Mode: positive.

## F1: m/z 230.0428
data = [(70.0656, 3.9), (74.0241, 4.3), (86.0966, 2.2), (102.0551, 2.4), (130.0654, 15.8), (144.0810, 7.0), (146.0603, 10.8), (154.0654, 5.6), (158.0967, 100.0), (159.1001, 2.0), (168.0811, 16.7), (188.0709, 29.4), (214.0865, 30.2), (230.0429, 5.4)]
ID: Tentative composition C10H9NNaO4+. This ion alone may not settle the call. Much of the strong signal is not assigned to this ion. Elutes at 119 s.

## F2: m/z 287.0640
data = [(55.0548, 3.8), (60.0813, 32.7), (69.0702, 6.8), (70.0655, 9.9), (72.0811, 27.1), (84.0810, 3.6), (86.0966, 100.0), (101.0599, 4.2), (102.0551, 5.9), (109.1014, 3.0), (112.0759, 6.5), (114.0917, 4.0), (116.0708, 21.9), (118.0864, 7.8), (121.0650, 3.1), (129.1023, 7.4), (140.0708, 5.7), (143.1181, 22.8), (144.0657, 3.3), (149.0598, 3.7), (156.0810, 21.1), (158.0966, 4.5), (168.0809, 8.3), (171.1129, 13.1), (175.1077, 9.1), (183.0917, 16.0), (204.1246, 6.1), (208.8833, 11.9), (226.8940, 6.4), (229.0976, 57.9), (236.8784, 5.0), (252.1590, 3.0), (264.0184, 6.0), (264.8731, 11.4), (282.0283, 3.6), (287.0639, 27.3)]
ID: Tentative composition C12H12N2NaO5+. This ion alone may not settle the call. Elutes at 120 s.

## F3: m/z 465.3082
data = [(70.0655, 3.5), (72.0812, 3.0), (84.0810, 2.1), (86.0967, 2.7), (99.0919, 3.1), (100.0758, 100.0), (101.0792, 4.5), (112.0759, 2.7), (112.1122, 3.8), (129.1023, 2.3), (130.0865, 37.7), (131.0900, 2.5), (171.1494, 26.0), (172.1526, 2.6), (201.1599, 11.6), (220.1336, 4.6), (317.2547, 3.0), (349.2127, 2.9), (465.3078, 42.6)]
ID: Tentative composition C24H41N4O5+. Estimated probability 0.76. Elutes at 120 s.
Fragment ions: 465.3078 C24H41N4O5+ (precursor) | 220.1336 C13H18NO2+ | 201.1599 C10H21N2O2+ | 171.1494 C9H19N2O+ | 130.0865 C6H12NO2+ | 100.0758 C5H10NO+

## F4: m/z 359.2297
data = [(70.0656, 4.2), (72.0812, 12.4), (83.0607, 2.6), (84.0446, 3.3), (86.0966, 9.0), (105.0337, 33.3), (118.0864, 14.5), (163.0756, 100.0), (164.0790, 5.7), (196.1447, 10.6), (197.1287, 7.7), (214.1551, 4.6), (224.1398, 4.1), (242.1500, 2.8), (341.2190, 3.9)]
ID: [M+H]+ of C16H30N4O5; a weak lead is Gln-Leu-Val, CC(C)CC(NC(=O)C(N)CCC(N)=O)C(=O)NC(C(=O)O)C(C)C or something close to it. Estimated probability 0.50. Elutes at 120 s.
Fragment ions: 224.1398 C11H18N3O2+ | 214.1551 C10H20N3O2+ | 197.1287 C10H17N2O2+ | 196.1447 C10H18N3O+ | 163.0756 C10H11O2+ | 118.0864 C5H12NO2+ | 105.0337 C7H5O+ | 86.0966 C5H12N+ | 72.0812 C4H10N+ | 70.0656 C4H8N+

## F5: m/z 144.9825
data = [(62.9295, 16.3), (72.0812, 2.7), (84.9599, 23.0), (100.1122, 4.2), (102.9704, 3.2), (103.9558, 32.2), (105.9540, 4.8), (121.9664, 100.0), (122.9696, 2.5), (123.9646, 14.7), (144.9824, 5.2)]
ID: Likely inorganic or metal-containing ion. Estimated probability 0.80. Elutes at 121 s.

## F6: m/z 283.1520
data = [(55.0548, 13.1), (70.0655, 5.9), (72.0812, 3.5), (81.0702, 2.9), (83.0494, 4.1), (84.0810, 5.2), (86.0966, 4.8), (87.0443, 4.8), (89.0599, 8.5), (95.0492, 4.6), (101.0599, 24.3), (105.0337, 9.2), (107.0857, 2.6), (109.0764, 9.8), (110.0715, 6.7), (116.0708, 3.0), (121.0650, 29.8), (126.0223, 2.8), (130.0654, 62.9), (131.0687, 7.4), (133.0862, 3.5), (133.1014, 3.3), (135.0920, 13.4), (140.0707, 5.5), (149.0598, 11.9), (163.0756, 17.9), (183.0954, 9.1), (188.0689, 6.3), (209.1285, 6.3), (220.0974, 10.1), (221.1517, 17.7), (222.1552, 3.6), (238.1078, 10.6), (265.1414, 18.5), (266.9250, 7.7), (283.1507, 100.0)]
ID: Tentative composition C13H24NaO5+. This scan alone may not settle the call. Estimated probability 0.76. Elutes at 121 s.
Fragment ions: 283.1507 C13H24NaO5+ (precursor) | 265.1414 C13H22NaO4+ (loss of H2O) | 221.1517 C12H22NaO2+ (loss of CH2O3) | 163.0756 C10H11O2+ | 149.0598 C9H9O2+ | 133.1014 C10H13+ | 133.0862 C6H13O3+ | 121.0650 C8H9O+ | 107.0857 C8H11+ | 105.0337 C7H5O+ | 101.0599 C5H9O2+ | 95.0492 C6H7O+ | 89.0599 C4H9O2+ | 87.0443 C4H7O2+ | 83.0494 C5H7O+ | 81.0702 C6H9+ | 55.0548 C4H7+

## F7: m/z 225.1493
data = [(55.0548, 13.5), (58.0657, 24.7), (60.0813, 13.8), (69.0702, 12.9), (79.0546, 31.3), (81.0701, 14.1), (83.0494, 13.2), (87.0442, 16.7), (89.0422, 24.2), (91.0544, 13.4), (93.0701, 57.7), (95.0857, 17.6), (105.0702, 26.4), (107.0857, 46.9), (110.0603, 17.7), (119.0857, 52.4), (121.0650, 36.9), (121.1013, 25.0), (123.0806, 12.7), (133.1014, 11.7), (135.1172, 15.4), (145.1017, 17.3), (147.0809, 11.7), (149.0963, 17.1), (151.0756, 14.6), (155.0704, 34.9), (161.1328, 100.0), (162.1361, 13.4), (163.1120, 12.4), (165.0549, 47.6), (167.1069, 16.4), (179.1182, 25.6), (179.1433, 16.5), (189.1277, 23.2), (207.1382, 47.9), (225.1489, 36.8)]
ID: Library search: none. Formula: undetermined. Precursor loses H2O to 207.1382, 2 H2O to 189.1277, CH2O2 to 179.1433, CH2O2 + H2O to 161.1328. Small ions: 163.1120 C11H15O+, 161.1328 C12H17+, 155.0704 C8H11O3+, 151.0756 C9H11O2+, 149.0963 C10H13O+, 135.1172 C10H15+, 133.1014 C10H13+, 123.0806 C8H11O+, 121.0650 C8H9O+, 119.0857 C9H11+, 107.0857 C8H11+, 105.0702 C8H9+, 95.0857 C7H11+, 93.0701 C7H9+, 91.0544 C7H7+, 87.0442 C4H7O2+, 83.0494 C5H7O+, 81.0701 C6H9+, 79.0546 C6H7+, 69.0702 C5H9+, 60.0813 C3H10N+, 58.0657 C3H8N+, 55.0548 C4H7+. Elutes at 121 s.

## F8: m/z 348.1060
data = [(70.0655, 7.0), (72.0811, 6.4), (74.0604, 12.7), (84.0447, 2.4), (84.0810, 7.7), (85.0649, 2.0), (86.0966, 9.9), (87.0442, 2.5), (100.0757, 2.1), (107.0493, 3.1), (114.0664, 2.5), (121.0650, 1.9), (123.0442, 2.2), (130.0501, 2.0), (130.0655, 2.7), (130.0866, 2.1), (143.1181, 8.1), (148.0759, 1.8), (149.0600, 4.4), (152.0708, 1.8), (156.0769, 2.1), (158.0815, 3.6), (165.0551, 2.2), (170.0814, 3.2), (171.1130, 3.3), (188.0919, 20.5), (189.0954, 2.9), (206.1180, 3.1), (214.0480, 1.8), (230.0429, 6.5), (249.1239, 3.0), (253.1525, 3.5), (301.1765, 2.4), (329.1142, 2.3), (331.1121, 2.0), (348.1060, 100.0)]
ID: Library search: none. Tentative formulas, best first: C10H23NO10P+ 0.38. Small ions: 171.1130 C8H15N2O2+, 170.0814 C8H12NO3+, 158.0815 C7H12NO3+, 156.0769 C6H10N3O2+, 152.0708 C8H10NO2+, 143.1181 C7H15N2O+, 130.0866 C6H12NO2+, 130.0655 C9H8N+, 130.0501 C5H8NO3+, 123.0442 C7H7O2+, 121.0650 C8H9O+, 114.0664 C4H8N3O+, 107.0493 C7H7O+, 100.0757 C5H10NO+, 87.0442 C4H7O2+, 86.0966 C5H12N+, 85.0649 C5H9O+, 84.0810 C5H10N+, 84.0447 C4H6NO+, 74.0604 C3H8NO+, 72.0811 C4H10N+, 70.0655 C4H8N+. Elutes at 122 s.

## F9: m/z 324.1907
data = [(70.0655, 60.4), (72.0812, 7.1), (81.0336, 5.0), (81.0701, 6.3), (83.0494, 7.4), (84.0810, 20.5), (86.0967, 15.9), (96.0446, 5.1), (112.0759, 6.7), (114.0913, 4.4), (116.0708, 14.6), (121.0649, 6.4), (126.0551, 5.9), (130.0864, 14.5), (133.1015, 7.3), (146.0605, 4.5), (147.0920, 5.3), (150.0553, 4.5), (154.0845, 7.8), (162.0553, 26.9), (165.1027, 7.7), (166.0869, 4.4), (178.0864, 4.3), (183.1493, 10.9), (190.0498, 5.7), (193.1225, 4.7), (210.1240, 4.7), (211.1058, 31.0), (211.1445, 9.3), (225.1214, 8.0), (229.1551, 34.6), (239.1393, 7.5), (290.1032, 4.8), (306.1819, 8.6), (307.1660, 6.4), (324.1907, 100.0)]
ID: Tentative composition C16H26N3O4+. This scan alone may not settle the call. Estimated probability 0.52. Elutes at 123 s.
Fragment ions: 324.1907 C16H26N3O4+ (precursor) | 307.1660 C16H23N2O4+ (loss of NH3) | 306.1819 C16H24N3O3+ (loss of H2O) | 239.1393 C12H19N2O3+ (loss of C4H7NO) | 229.1551 C11H21N2O3+ (loss of C5H5NO) | 211.1445 C11H19N2O2+ | 210.1240 C10H16N3O2+ | 193.1225 C12H17O2+ | 183.1493 C10H19N2O+ | 178.0864 C10H12NO2+ | 166.0869 C9H12NO2+ | 165.1027 C9H13N2O+ | 162.0553 C9H8NO2+ | 150.0553 C8H8NO2+ | 147.0920 C9H11N2+ | 146.0605 C9H8NO+ | 133.1015 C10H13+ | 130.0864 C6H12NO2+ | 126.0551 C6H8NO2+ | 121.0649 C8H9O+ | 116.0708 C5H10NO2+ | 114.0913 C6H12NO+ | 112.0759 C6H10NO+ | 96.0446 C5H6NO+ | 86.0967 C5H12N+ | 84.0810 C5H10N+ | 83.0494 C5H7O+ | 81.0701 C6H9+ | 81.0336 C5H5O+ | 72.0812 C4H10N+ | 70.0655 C4H8N+

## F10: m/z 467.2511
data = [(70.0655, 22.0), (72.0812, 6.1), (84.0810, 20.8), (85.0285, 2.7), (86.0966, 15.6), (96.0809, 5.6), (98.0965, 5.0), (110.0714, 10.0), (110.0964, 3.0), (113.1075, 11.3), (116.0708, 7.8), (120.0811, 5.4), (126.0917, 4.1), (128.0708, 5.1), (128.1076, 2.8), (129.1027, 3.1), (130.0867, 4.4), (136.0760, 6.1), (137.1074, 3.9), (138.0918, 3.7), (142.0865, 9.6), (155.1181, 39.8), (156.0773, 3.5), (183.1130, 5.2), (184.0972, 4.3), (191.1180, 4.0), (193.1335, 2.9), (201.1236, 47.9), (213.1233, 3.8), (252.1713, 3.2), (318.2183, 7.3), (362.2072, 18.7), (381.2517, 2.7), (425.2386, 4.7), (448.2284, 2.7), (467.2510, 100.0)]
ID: C22H35N4O7+; most likely C22H34N4O7 as [M+H]+. No structure assigned. Class: Carboxylic acids and derivatives. This scan alone may not settle the call. Estimated probability 0.80. Elutes at 124 s.
Fragment ions: 467.2510 C22H35N4O7+ (precursor) | 425.2386 C20H33N4O6+ (loss of C2H2O) | 362.2072 C19H28N3O4+ | 318.2183 C18H28N3O2+ | 252.1713 C13H22N3O2+ | 213.1233 C10H17N2O3+ | 201.1236 C9H17N2O3+ | 193.1335 C11H17N2O+ | 191.1180 C11H15N2O+ | 184.0972 C9H14NO3+ | 183.1130 C9H15N2O2+ | 156.0773 C6H10N3O2+ | 155.1181 C8H15N2O+ | 142.0865 C7H12NO2+ | 138.0918 C8H12NO+ | 137.1074 C8H13N2+ | 136.0760 C8H10NO+ | 130.0867 C6H12NO2+ | 129.1027 C6H13N2O+ | 128.1076 C7H14NO+ | 128.0708 C6H10NO2+ | 126.0917 C7H12NO+ | 120.0811 C8H10N+ | 116.0708 C5H10NO2+ | 113.1075 C6H13N2+ | 110.0964 C7H12N+ | 110.0714 C5H8N3+ | 98.0965 C6H12N+ | 96.0809 C6H10N+ | 86.0966 C5H12N+ | 85.0285 C4H5O2+ | 84.0810 C5H10N+ | 72.0812 C4H10N+ | 70.0655 C4H8N+
Candidates for C22H34N4O7 [M+H]+, with the chance of each: CC(=O)NC(CCCCN=c1ccn(CCCCC(NC(C)=O)C(=O)O)c(C)c1O)C(=O)O 11% | none of these 89%

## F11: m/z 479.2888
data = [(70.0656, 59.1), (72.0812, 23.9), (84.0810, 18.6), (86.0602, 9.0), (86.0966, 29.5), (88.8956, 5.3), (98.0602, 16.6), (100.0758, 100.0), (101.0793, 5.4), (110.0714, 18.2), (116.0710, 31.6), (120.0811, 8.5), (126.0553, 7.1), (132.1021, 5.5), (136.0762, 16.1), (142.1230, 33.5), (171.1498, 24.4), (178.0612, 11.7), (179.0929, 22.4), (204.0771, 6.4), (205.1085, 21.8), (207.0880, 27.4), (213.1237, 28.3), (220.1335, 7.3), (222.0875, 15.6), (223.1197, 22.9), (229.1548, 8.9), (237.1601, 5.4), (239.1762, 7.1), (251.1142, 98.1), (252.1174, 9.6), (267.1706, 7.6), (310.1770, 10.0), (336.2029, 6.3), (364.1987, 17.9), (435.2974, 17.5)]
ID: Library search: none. Formula: undetermined. Small ions: 171.1498 C9H19N2O+, 142.1230 C8H16NO+, 136.0762 C8H10NO+, 132.1021 C6H14NO2+, 126.0553 C6H8NO2+, 120.0811 C8H10N+, 116.0710 C5H10NO2+, 110.0714 C5H8N3+, 100.0758 C5H10NO+, 98.0602 C5H8NO+, 86.0966 C5H12N+, 86.0602 C4H8NO+, 84.0810 C5H10N+, 72.0812 C4H10N+, 70.0656 C4H8N+. Elutes at 124 s.

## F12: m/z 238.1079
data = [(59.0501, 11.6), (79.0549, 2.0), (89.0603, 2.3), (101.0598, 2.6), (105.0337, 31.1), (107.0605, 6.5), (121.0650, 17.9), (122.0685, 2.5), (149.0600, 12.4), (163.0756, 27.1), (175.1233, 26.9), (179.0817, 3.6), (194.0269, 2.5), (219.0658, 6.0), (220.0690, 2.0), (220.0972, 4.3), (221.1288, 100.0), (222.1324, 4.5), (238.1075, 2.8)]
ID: Tentative composition C12H16NO4+. Much of the strong signal is not assigned to this ion. Elutes at 125 s.

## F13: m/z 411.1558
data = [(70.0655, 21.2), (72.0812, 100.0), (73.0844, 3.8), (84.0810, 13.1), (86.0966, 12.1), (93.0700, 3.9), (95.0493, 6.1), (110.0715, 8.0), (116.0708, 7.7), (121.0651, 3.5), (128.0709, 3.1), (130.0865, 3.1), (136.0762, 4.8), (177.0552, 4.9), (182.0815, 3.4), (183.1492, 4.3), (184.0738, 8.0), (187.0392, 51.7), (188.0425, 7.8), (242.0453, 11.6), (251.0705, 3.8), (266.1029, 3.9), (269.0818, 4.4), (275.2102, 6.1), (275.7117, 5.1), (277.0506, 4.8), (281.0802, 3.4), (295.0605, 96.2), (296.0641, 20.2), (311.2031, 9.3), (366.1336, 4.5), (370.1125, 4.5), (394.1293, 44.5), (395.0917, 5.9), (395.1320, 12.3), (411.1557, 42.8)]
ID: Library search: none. Tentative formulas, best first: C22H23N2O6+ 0.90. If right, neutral C22H22N2O6, [M+H]+. If C22H23N2O6+: assigned ions: 394.1293 C22H20NO6+, 366.1336 C21H20NO5+, 295.0605 C17H11O5+, 277.0506 C17H9O4+, 269.0818 C16H13O4+, 242.0453 C13H8NO4+, 187.0392 C11H7O3+, 177.0552 C10H9O3+, 136.0762 C8H10NO+, 116.0708 C5H10NO2+, 95.0493 C6H7O+, 86.0966 C5H12N+, 84.0810 C5H10N+, 72.0812 C4H10N+, 70.0655 C4H8N+. Precursor loses NH3 to 394.1293. Elutes at 125 s.

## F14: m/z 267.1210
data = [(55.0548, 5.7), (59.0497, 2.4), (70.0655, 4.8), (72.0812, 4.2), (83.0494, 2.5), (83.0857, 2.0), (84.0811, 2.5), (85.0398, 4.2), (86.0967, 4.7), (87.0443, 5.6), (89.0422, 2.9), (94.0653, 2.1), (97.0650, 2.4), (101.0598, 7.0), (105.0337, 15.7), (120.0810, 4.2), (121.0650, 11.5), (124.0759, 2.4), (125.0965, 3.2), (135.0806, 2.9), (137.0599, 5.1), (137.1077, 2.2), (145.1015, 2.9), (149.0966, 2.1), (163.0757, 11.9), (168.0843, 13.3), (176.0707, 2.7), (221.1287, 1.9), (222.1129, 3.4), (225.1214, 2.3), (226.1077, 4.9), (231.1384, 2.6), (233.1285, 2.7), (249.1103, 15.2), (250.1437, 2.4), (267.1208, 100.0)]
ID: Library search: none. Formula: undetermined. Precursor loses H2O to 249.1103. Small ions: 145.1015 C11H13+, 137.1077 C8H13N2+, 137.0599 C8H9O2+, 135.0806 C9H11O+, 125.0965 C8H13O+, 124.0759 C7H10NO+, 121.0650 C8H9O+, 120.0810 C8H10N+, 101.0598 C5H9O2+, 97.0650 C6H9O+, 94.0653 C6H8N+, 87.0443 C4H7O2+, 86.0967 C5H12N+, 85.0398 C3H5N2O+, 84.0811 C5H10N+, 83.0857 C6H11+, 83.0494 C5H7O+, 72.0812 C4H10N+, 70.0655 C4H8N+, 59.0497 C3H7O+, 55.0548 C4H7+. Elutes at 125 s.

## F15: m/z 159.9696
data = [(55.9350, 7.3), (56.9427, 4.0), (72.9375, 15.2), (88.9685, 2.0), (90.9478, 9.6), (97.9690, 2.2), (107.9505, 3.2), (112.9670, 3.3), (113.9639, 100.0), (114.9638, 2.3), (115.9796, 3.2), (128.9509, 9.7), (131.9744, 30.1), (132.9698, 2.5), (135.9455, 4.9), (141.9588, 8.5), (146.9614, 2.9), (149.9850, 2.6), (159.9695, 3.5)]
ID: Likely inorganic or metal-containing ion. Estimated probability 0.80. Elutes at 126 s.

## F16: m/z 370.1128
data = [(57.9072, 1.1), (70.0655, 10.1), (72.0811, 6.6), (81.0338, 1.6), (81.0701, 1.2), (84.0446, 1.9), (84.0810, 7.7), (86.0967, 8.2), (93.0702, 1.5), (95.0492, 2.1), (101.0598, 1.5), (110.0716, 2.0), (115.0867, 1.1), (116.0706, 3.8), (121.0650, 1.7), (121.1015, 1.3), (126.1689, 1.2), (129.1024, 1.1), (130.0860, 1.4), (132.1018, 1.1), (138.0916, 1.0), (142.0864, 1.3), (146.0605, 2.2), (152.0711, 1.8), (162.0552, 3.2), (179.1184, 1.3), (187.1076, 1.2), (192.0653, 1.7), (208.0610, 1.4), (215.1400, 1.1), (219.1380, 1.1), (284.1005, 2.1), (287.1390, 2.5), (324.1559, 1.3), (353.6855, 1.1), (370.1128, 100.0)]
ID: Tentative composition C15H17N5NaO5+. This ion alone may not settle the call. Estimated probability 0.69. Elutes at 126 s.
Fragment ions: 370.1128 C15H17N5NaO5+ (precursor) | 284.1005 C13H15N3NaO3+ (loss of C2H2N2O2) | 208.0610 C10H10NO4+ | 192.0653 C10H10NO3+ | 179.1184 C10H15N2O+ | 162.0552 C9H8NO2+ | 152.0711 C8H10NO2+ | 146.0605 C9H8NO+ | 142.0864 C7H12NO2+ | 138.0916 C8H12NO+ | 130.0860 C6H12NO2+ | 129.1024 C6H13N2O+ | 121.0650 C8H9O+ | 116.0706 C5H10NO2+ | 115.0867 C5H11N2O+ | 110.0716 C5H8N3+ | 101.0598 C5H9O2+ | 95.0492 C6H7O+ | 93.0702 C7H9+ | 86.0967 C5H12N+ | 84.0810 C5H10N+ | 84.0446 C4H6NO+ | 81.0701 C6H9+ | 81.0338 C5H5O+ | 72.0811 C4H10N+ | 70.0655 C4H8N+

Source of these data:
Species: Mus musculus
Acquired on: Q Exactive
This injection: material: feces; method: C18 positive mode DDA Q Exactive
Project: Maternal Infant Mouse Antibiotics
Accession: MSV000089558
